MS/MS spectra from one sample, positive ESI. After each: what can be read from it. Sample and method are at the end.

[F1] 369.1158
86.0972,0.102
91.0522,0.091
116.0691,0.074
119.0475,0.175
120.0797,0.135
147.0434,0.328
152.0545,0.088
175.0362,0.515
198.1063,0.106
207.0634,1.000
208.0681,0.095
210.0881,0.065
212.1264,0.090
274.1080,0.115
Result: Precursor loses C6H10O5 to 207.0634. Fragments with one fitting formula: 120.0797 C8H10N+, 116.0691 C5H10NO2+. No formula scored well. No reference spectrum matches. Retention 138 s.

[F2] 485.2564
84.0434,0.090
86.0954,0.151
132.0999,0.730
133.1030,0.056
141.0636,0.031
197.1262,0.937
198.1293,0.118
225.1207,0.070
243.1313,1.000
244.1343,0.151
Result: Tentative composition C22H37N4O8+. Estimated probability 0.90. Retention 176 s.
Annotated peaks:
  84.0434 = C4H6NO+
  86.0954 = C5H12N+
  197.1262 = C10H17N2O2+
  225.1207 = C11H17N2O3+
  243.1313 = C11H19N2O4+

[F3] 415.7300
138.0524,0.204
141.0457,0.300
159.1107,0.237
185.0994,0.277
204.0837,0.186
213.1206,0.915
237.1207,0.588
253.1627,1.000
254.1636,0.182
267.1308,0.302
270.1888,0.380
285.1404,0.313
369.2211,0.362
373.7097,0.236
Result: No formula scored well. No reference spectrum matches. Retention 193 s.

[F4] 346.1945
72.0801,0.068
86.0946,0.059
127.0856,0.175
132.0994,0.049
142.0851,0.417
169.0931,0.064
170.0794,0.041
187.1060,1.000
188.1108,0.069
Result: [M+H]+ of C15H27N3O6; a weak lead is Asp-Val-Leu, CC(C)CC(NC(=O)C(NC(=O)C(N)CC(=O)O)C(C)C)C(=O)O or something close to it. Class: Polypeptides. Estimated probability 0.51. Retention 136 s.
Structure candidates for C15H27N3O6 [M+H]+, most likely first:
  0.18 Asp-Val-Leu, CC(C)CC(NC(=O)C(NC(=O)C(N)CC(=O)O)C(C)C)C(=O)O
  0.08 Asp-Val-Ile, CCC(C)C(NC(=O)C(NC(=O)C(N)CC(=O)O)C(C)C)C(=O)O
  0.74 none of these
Annotated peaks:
  72.0801 = C4H10N+
  86.0946 = C5H12N+
  127.0856 = C6H11N2O+
  142.0851 = C7H12NO2+
  170.0794 = C8H12NO3+ loss of C7H16N2O3
  187.1060 = C8H15N2O3+ loss of C7H13NO3

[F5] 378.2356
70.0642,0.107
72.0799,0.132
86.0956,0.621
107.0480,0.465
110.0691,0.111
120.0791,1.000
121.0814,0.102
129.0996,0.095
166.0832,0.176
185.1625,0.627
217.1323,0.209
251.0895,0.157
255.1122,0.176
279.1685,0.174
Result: [M+H]+ of C20H31N3O4; a weak lead is Val-Ile-Phe, CCC(C)C(NC(=O)C(N)C(C)C)C(=O)NC(Cc1ccccc1)C(=O)O or something close to it. Estimated probability 0.52. Retention 229 s.
Structure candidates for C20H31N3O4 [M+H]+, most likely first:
  0.19 Val-Leu-Phe, CC(C)CC(NC(=O)C(N)C(C)C)C(=O)NC(Cc1ccccc1)C(=O)O
  0.08 Val-Ile-Phe, CCC(C)C(NC(=O)C(N)C(C)C)C(=O)NC(Cc1ccccc1)C(=O)O
  0.73 none of these
Annotated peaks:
  70.0642 = C4H8N+
  72.0799 = C4H10N+
  86.0956 = C5H12N+
  107.0480 = C7H7O+
  120.0791 = C8H10N+
  185.1625 = C10H21N2O+ loss of C10H11NO3
  217.1323 = C13H17N2O+ loss of C7H15NO3
  279.1685 = C15H23N2O3+ loss of C5H9NO

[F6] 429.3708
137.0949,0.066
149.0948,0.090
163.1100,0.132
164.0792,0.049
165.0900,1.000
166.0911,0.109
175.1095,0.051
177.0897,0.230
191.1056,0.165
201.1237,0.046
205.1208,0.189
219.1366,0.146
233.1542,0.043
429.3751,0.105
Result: C29H49O2+; most likely C29H48O2 as [M+H]+. No structure assigned. Estimated probability 0.73. Retention 625 s.
Structure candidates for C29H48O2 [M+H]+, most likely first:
  0.30 C=C(C)CCCC(C)CCCC(C)CCCC1(C)CCc2c(C)c(O)c(C)c(C)c2O1
  0.03 C=C(C)C(CCC(C)CCCC(C)C)CCC1(C)CCc2c(C)c(O)c(C)c(C)c2O1
  0.67 none of these
Annotated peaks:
  137.0949 = C9H13O+
  149.0948 = C10H13O+
  163.1100 = C11H15O+
  165.0900 = C10H13O2+
  175.1095 = C12H15O+
  177.0897 = C11H13O2+
  191.1056 = C12H15O2+
  205.1208 = C13H17O2+
  219.1366 = C14H19O2+

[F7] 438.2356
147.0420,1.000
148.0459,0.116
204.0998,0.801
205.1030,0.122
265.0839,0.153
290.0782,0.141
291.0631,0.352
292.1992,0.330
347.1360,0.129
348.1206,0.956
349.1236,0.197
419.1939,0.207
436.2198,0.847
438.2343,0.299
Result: Formula candidates: C25H32N3O4+ 0.22. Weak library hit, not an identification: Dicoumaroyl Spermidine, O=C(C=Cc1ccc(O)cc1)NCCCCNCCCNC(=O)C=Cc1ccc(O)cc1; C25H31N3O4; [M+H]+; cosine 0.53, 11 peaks. Retention 228 s.

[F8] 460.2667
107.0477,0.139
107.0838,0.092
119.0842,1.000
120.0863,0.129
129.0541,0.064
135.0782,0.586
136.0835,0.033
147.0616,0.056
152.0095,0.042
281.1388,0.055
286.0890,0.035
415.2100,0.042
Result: No formula scored well. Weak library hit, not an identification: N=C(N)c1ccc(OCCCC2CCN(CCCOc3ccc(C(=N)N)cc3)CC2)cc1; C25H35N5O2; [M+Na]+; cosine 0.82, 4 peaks. Retention 377 s.

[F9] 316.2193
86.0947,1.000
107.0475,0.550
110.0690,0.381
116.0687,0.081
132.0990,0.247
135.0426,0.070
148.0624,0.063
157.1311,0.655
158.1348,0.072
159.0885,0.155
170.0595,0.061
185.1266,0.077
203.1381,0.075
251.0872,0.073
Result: Tentative composition C15H30N3O4+. A better scan would help confirm this. Estimated probability 0.71. Retention 208 s.
Annotated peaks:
  86.0947 = C5H12N+
  107.0475 = C7H7O+
  116.0687 = C5H10NO2+
  135.0426 = C8H7O2+ loss of C7H23N3O2
  170.0595 = C11H8NO+ loss of C4H22N2O3
  185.1266 = C9H17N2O2+ loss of C6H13NO2
  203.1381 = C9H19N2O3+ loss of C6H11NO

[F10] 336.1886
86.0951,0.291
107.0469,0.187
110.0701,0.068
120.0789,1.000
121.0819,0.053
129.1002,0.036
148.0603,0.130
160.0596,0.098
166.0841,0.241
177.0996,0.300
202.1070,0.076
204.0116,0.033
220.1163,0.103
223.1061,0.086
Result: C17H26N3O4+; most likely C17H25N3O4 as [M+H]+. No structure assigned. Estimated probability 0.84. Retention 215 s.
Structure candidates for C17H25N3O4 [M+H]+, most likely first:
  0.21 Leu-Gly-Phe, CC(C)CC(N)C(=O)NCC(=O)NC(Cc1ccccc1)C(=O)O
  0.11 Gly-Leu-Phe, CC(C)CC(NC(=O)CN)C(=O)NC(Cc1ccccc1)C(=O)O
  0.04 Phe-Gly-Leu, CC(C)CC(NC(=O)CNC(=O)C(N)Cc1ccccc1)C(=O)O
  0.04 Gly-Phe-Leu, CC(C)CC(NC(=O)C(Cc1ccccc1)NC(=O)CN)C(=O)O
  0.03 Ile-Gly-Phe, CCC(C)C(N)C(=O)NCC(=O)NC(Cc1ccccc1)C(=O)O
  0.57 none of these
Annotated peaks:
  86.0951 = C5H12N+
  110.0701 = C5H8N3+
  120.0789 = C8H10N+
  148.0603 = C5H10NO4+ loss of C12H16N2
  160.0596 = C6H10NO4+ loss of C11H16N2
  166.0841 = C9H12NO2+ loss of C8H14N2O2
  177.0996 = C10H13N2O+ loss of C7H13NO3
  202.1070 = C9H16NO4+ loss of C8H10N2
  223.1061 = C11H15N2O3+ loss of C6H11NO

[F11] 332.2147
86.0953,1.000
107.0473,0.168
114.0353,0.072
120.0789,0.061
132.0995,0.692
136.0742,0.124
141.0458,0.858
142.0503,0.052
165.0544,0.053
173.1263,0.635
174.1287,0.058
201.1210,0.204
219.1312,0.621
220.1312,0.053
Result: C15H30N3O5+; most likely C15H29N3O5 as [M+H]+. No structure assigned. A better scan would help confirm this. Estimated probability 0.80. Retention 209 s.
Structure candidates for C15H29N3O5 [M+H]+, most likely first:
  0.06 Ser-Leu-Leu, CC(C)CC(NC(=O)C(CC(C)C)NC(=O)C(N)CO)C(=O)O
  0.03 Ser-Leu-Ile, CCC(C)C(NC(=O)C(CC(C)C)NC(=O)C(N)CO)C(=O)O
  0.03 Ser-Ile-Ile, CCC(C)C(NC(=O)C(NC(=O)C(N)CO)C(C)CC)C(=O)O
  0.03 Ser-Ile-Leu, CCC(C)C(NC(=O)C(N)CO)C(=O)NC(CC(C)C)C(=O)O
  0.85 none of these
Annotated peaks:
  86.0953 = C5H12N+
  120.0789 = C8H10N+
  136.0742 = C8H10NO+ loss of C7H20N2O4
  165.0544 = C9H9O3+ loss of C6H21N3O2
  173.1263 = C8H17N2O2+ loss of C7H13NO3
  201.1210 = C9H17N2O3+ loss of C6H13NO2
  219.1312 = C9H19N2O4+ loss of C6H11NO
  220.1312 = C13H18NO2+ loss of C2H12N2O3

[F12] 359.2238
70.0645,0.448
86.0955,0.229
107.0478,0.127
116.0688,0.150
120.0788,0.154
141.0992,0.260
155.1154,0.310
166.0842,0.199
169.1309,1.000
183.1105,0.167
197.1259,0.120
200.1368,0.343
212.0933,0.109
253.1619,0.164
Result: Fragments with one fitting formula: 116.0688 C5H10NO2+, 86.0955 C5H12N+, 70.0645 C4H8N+. No formula scored well. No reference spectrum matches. Retention 201 s.

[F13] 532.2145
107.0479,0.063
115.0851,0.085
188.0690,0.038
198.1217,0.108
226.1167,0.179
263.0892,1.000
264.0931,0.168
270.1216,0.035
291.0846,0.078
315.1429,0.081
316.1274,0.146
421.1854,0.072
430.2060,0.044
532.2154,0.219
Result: Tentative composition C27H34NO10+. A better scan would help confirm this. Estimated probability 0.68. Retention 250 s.
Annotated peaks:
  107.0479 = C7H7O+
  263.0892 = C14H15O5+
  291.0846 = C15H15O6+
  315.1429 = C15H23O7+
  532.2154 = C27H34NO10+ (precursor)

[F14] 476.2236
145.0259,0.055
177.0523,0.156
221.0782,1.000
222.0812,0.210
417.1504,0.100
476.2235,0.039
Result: Tentative composition C25H34NO8+. Estimated probability 0.62. Retention 198 s.
Annotated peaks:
  177.0523 = C10H9O3+
  221.0782 = C12H13O4+
  417.1504 = C22H25O8+ loss of C3H9N
  476.2235 = C25H34NO8+ (precursor)

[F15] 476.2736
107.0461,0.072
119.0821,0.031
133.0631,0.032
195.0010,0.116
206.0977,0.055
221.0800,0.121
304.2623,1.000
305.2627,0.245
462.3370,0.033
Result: [M+H]+ of C23H42NO7P; a weak lead is GP-NAE 18:3, CCC=CCC=CCC=CCCCCCCCC(=O)NCCOP(=O)(O)OCC(O)CO or something close to it. Class: Glycerophospholipids. Estimated probability 0.53. Retention 376 s.
Structure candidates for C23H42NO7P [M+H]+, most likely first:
  0.53 GP-NAE 18:3, CCC=CCC=CCC=CCCCCCCCC(=O)NCCOP(=O)(O)OCC(O)CO
  0.47 none of these
Annotated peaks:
  221.0800 = C12H13O4+
  304.2623 = C20H34NO+ loss of C3H9O6P

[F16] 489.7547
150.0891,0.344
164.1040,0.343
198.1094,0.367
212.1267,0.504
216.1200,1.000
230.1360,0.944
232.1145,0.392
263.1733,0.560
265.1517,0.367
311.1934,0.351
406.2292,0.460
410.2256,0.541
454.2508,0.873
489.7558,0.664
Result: No formula scored well. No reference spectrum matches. Retention 183 s.

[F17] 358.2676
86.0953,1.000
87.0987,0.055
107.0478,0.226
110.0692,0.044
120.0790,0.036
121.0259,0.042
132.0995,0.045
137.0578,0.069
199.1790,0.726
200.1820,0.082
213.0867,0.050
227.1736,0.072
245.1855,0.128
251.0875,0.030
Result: C18H36N3O4+; most likely C18H35N3O4 as [M+H]+. No structure assigned. Estimated probability 0.95. Retention 237 s.
Structure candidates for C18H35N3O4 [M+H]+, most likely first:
  0.15 Leu-leu-leu, CC(C)CC(N)C(=O)NC(CC(C)C)C(=O)NC(CC(C)C)C(=O)O
  0.04 Ile-Ile-Ile, CCC(C)C(N)C(=O)NC(C(=O)NC(C(=O)O)C(C)CC)C(C)CC
  0.81 none of these
Annotated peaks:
  86.0953 = C5H12N+
  107.0478 = C7H7O+
  137.0578 = C8H9O2+
  199.1790 = C11H23N2O+ loss of C7H13NO3
  227.1736 = C12H23N2O2+ loss of C6H13NO2
  245.1855 = C12H25N2O3+ loss of C6H11NO

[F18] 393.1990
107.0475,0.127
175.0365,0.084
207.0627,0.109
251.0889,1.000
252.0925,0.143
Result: No formula scored well. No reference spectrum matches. Retention 241 s.

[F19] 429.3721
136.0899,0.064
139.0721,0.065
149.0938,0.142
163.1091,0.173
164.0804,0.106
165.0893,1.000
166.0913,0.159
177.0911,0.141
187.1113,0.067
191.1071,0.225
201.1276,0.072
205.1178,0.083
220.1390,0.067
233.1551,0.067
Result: The ion is C29H49O2+. A better scan would help confirm this. Estimated probability 0.97. Retention 594 s.
Annotated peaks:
  149.0938 = C10H13O+
  165.0893 = C10H13O2+
  177.0911 = C11H13O2+
  187.1113 = C13H15O+
  201.1276 = C14H17O+

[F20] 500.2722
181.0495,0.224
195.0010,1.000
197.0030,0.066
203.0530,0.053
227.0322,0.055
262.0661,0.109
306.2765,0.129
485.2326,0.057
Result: Tentative composition C23H44NNaO7P+. Estimated probability 0.63. Retention 394 s.
Structure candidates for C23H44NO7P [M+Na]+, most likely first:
  0.42 GP-NAE 18:2, CCCCCC=CCC=CCCCCCCCC(=O)NCCOP(=O)(O)OCC(O)CO
  0.58 none of these
Annotated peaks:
  181.0495 = C9H9O4+
  195.0010 = C3H9NaO6P+

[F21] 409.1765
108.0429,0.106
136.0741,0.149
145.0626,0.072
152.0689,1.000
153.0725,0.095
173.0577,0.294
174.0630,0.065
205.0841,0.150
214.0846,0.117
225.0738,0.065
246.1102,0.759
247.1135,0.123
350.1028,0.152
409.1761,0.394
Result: Precursor loses C3H9N to 350.1028. Formula candidates: C20H29N2O5S+ 0.16. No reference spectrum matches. Retention 231 s.

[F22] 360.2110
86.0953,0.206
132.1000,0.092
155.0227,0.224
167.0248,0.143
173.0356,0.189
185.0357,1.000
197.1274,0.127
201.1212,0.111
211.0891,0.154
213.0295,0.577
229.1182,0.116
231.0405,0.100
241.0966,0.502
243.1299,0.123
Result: The ion is C16H30N3O6+. A better scan would help confirm this. Retention 164 s.

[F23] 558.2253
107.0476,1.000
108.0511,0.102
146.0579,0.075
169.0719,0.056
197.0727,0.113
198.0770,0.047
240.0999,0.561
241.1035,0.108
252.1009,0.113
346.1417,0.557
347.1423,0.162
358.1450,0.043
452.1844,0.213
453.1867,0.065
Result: C36H32NO5+; most likely C36H31NO5 as [M+H]+. No structure assigned. Estimated probability 0.86. Retention 358 s.
Structure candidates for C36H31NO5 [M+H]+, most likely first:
  0.12 O=C1c2ccccc2N(Cc2ccccc2O)C1(Cc1ccccc1O)Cc1cc(Cc2ccccc2O)ccc1O
  0.12 O=C1c2ccccc2N(Cc2ccccc2O)C1(Cc1ccccc1O)Cc1cc(O)ccc1Cc1ccccc1O
  0.04 Oc1ccccc1Cc1cc2c(Cc3ccccc3O)c(Cc3ccccc3O)n(Cc3ccccc3O)c2cc1O (in silico)
  0.72 none of these
Annotated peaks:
  107.0476 = C7H7O+
  146.0579 = C9H8NO+
  240.0999 = C15H14NO2+
  252.1009 = C16H14NO2+
  346.1417 = C22H20NO3+
  452.1844 = C29H26NO4+ loss of C7H6O

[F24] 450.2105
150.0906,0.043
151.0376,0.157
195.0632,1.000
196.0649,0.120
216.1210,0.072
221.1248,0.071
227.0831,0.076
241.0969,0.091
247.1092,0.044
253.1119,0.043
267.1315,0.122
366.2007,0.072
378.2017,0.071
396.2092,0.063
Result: Tentative composition C23H32NO8+. Estimated probability 0.57. Retention 130 s.
Annotated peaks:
  150.0906 = C9H12NO+
  151.0376 = C8H7O3+
  195.0632 = C10H11O4+
  216.1210 = C10H18NO4+
  227.0831 = C18H11+
  247.1092 = C18H15O+

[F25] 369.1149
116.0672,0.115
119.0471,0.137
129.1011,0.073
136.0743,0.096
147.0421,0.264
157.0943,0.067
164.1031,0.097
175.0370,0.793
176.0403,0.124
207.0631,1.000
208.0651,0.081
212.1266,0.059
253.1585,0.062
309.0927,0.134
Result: C17H21O9+; most likely C17H20O9 as [M+H]+. No structure assigned. Class: Cinnamic acids and derivatives. A better scan would help confirm this. Estimated probability 0.89. Retention 173 s.
Structure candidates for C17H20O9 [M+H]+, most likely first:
  0.30 Methyl chlorogenate, COC(=O)C1(O)CC(O)C(O)C(OC(=O)C=Cc2ccc(O)c(O)c2)C1
  0.09 Methyl-4-O-caffeoylquinate, COC(=O)C1(O)CC(O)C(OC(=O)C=Cc2ccc(O)c(O)c2)C(O)C1
  0.05 3-O-caffeoyl-1-methylquinic acid, COC1(C(=O)O)CC(O)C(O)C(OC(=O)C=Cc2ccc(O)c(O)c2)C1
  0.03 COC1(C(=O)O)CC(O)C(OC(=O)C=Cc2ccc(O)c(O)c2)C(O)C1
  0.03 COC1(C(=O)O)CCC(OC(=O)C=Cc2ccc(O)c(O)c2)C(O)C1O
  0.50 none of these
Annotated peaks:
  119.0471 = C8H7O+
  147.0421 = C9H7O2+
  175.0370 = C10H7O3+ loss of C7H14O6
  207.0631 = C11H11O4+ loss of C6H10O5
  309.0927 = C15H17O7+ loss of C2H4O2

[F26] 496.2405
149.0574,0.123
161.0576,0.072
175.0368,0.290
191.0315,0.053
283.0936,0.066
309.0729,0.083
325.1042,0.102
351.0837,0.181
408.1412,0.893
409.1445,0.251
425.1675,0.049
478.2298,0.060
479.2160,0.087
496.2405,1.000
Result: C27H34N3O6+; most likely C27H33N3O6 as [M+H]+. No structure assigned. Estimated probability 0.77. Retention 214 s.
Structure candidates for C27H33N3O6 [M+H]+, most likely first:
  0.07 COc1ccc2cc1Oc1cc(cc(OC)c1O)C=CC(=O)NCCCCNCCCNC(=O)C=C2
  0.04 COc1cc2cc(OC)c1C=CC(=O)NCCCCNCCCNC(=O)C=Cc1ccc(O)c(c1)O2
  0.04 COc1cc2ccc1Oc1cc(cc(OC)c1O)C=CC(=O)NCCCCNCCCNC(=O)C=C2 (in silico)
  0.85 none of these
Annotated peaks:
  161.0576 = C10H9O2+
  175.0368 = C10H7O3+
  191.0315 = C10H7O4+
  283.0936 = C17H15O4+
  309.0729 = C18H13O5+ loss of C9H21N3O
  325.1042 = C19H17O5+ loss of C8H17N3O
  351.0837 = C20H15O6+ loss of C7H19N3
  408.1412 = C23H22NO6+ loss of C4H12N2
  425.1675 = C23H25N2O6+ loss of C4H9N
  478.2298 = C27H32N3O5+ loss of H2O
  479.2160 = C27H31N2O6+ loss of NH3
  496.2405 = C27H34N3O6+ (precursor)

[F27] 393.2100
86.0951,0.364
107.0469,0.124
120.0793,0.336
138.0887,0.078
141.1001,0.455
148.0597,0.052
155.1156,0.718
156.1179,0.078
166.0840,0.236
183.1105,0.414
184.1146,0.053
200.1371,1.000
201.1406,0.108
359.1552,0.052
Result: [M+H]+ of C19H28N4O5; a weak lead is Asn-Leu-Phe, CC(C)CC(NC(=O)C(N)CC(N)=O)C(=O)NC(Cc1ccccc1)C(=O)O or something close to it. Class: Polypeptides. Estimated probability 0.52. Retention 219 s.
Structure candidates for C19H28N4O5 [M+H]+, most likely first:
  0.06 Asn-Ile-Phe, CCC(C)C(NC(=O)C(N)CC(N)=O)C(=O)NC(Cc1ccccc1)C(=O)O
  0.05 Asn-Leu-Phe, CC(C)CC(NC(=O)C(N)CC(N)=O)C(=O)NC(Cc1ccccc1)C(=O)O
  0.89 none of these
Annotated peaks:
  86.0951 = C5H12N+
  120.0793 = C8H10N+
  141.1001 = C7H13N2O+
  148.0597 = C5H10NO4+
  155.1156 = C8H15N2O+
  183.1105 = C9H15N2O2+
  200.1371 = C9H18N3O2+ loss of C10H11NO3

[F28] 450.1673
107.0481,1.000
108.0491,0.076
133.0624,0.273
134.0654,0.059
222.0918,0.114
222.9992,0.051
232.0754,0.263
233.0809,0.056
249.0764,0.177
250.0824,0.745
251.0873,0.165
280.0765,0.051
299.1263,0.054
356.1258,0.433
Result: Formula candidates: C21H28N3O6S+ 0.32. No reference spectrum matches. Retention 350 s.

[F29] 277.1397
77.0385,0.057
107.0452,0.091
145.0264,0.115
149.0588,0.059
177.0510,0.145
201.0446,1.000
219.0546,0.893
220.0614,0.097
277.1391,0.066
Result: The ion is C14H22NaO4+. This ion alone may not settle the call. Some main peaks are unassigned, so the spectrum may be mixed. Retention 333 s.

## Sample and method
Source given for the study: food metagenome
Acquired on: maXis
Study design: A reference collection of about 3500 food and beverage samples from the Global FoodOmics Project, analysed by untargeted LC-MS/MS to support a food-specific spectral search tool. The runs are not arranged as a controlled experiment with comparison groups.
Extract: ethanol
Method: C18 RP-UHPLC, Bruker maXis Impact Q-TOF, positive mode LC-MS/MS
Material: food and beverage
Title: Global Foodomics dataset 3500
MassIVE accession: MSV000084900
